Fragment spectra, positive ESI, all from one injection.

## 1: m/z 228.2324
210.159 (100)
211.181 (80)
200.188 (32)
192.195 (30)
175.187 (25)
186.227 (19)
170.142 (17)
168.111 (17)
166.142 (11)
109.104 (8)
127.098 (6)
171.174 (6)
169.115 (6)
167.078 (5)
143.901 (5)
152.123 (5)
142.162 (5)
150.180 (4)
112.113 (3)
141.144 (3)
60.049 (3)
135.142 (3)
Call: Ion formula probably C14H30NO+. This scan alone may not settle the call. Much of the strong signal is not assigned to this ion. RT = 19.5 min

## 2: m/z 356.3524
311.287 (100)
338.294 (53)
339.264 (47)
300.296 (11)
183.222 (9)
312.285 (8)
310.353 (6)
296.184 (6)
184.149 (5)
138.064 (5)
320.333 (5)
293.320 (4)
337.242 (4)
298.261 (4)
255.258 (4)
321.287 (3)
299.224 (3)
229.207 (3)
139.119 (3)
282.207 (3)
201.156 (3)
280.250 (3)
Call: Ion formula probably C22H46NO2+. Much of the strong signal is not assigned to this ion. RT = 19.5 min

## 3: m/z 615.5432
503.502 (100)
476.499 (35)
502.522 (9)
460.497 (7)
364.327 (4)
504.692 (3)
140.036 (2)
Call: Reads as inorganic or metal-containing ion. This scan alone may not settle the call. RT = 19.5 min

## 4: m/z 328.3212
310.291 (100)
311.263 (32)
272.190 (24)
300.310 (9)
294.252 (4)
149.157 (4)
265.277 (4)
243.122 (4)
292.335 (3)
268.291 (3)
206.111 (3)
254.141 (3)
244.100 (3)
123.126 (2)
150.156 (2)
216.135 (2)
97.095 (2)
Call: Ion formula probably C20H42NO2+. Much of the strong signal is not assigned to this ion. RT = 19.6 min

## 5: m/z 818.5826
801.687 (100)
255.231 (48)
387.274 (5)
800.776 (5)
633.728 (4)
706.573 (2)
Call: Composition C40H84NO15+; not identified further. This scan alone may not settle the call. Much of the strong signal is not assigned to this ion. RT = 19.4 min

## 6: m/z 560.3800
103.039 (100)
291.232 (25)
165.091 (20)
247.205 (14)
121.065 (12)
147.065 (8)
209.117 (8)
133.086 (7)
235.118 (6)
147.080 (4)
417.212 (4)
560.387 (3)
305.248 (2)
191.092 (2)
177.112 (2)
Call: Tentatively CCCCCCCCCc1ccc(OCCOCCOCCOCCOCCOCCOCC(=O)O)cc1 or a related isomer (C29H50O9, [M+NH4]+). RT = 19.6 min.
Annotated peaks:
- 291.232 C19H31O2+
- 247.205 C17H27O+
- 235.118 C10H19O6+
- 209.117 C12H17O3+
- 165.091 C10H13O2+
- 147.065 C6H11O4+
- 133.086 C6H13O3+
- 121.065 C8H9O+
- 103.039 C4H7O3+
Ranked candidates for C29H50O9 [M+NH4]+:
- CCCCCCCCCc1ccc(OCCOCCOCCOCCOCCOCCOCC(=O)O)cc1 20%
- CCC(C)CCC(CC)c1ccc(OCCOCCOCCOCCOCCOCCOCC(=O)O)cc1 6%
- none of these 74%

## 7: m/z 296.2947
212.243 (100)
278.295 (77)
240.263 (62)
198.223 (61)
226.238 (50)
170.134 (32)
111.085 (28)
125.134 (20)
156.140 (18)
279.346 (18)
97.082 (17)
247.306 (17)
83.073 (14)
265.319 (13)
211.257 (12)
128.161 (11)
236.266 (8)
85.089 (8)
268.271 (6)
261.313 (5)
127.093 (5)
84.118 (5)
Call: Composition C19H38NO+; not identified further. This scan alone may not settle the call. Much of the strong signal is not assigned to this ion. RT = 19.6 min

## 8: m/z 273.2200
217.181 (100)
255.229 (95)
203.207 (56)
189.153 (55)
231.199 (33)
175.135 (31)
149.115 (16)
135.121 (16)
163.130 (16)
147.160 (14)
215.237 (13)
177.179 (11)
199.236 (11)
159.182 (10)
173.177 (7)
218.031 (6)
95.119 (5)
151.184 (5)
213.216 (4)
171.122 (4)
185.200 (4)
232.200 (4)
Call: Composition C19H29O+; not identified further. This scan alone may not settle the call. Much of the strong signal is not assigned to this ion. RT = 19.5 min

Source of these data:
Organism: Homo sapiens
MS platform: LTQ Orbitrap Velos
Method: lipidomics LC-MS/MS positive mode, HSS T3 column, LTQ Orbitrap Velos
Material: primary human airway epithelial cells
Time: 36 h
Treatment: mock infection
Dataset: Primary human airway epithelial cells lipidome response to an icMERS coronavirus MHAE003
